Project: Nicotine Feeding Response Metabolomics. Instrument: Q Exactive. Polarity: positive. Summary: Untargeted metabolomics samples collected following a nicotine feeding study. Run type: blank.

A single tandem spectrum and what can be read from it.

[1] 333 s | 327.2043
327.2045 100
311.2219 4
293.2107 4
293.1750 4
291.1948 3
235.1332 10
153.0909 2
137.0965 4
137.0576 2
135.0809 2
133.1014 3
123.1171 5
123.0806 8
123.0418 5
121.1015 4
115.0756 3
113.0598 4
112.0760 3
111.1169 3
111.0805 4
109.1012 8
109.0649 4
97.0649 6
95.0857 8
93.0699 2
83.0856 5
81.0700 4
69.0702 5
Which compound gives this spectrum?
Ion C18H28N2NaO2+, likely [M+Na]+ of C18H28N2O2; structure open. This ion alone may not settle the call.
Assigned peaks: 327.2045 = precursor; 153.0909 = C9H13O2+; 137.0965 = C9H13O+; 137.0576 = C6H10NaO2+; 135.0809 = C9H11O+; 133.1014 = C10H13+; 123.1171 = C9H15+; 123.0418 = C5H8NaO2+; 121.1015 = C9H13+; 115.0756 = C6H11O2+; 113.0598 = C6H9O2+; 112.0760 = C6H10NO+; 111.1169 = C8H15+; 111.0805 = C7H11O+; 109.1012 = C8H13+; 109.0649 = C7H9O+; 97.0649 = C6H9O+; 95.0857 = C7H11+; 93.0699 = C7H9+; 83.0856 = C6H11+; 81.0700 = C6H9+; 69.0702 = C5H9+
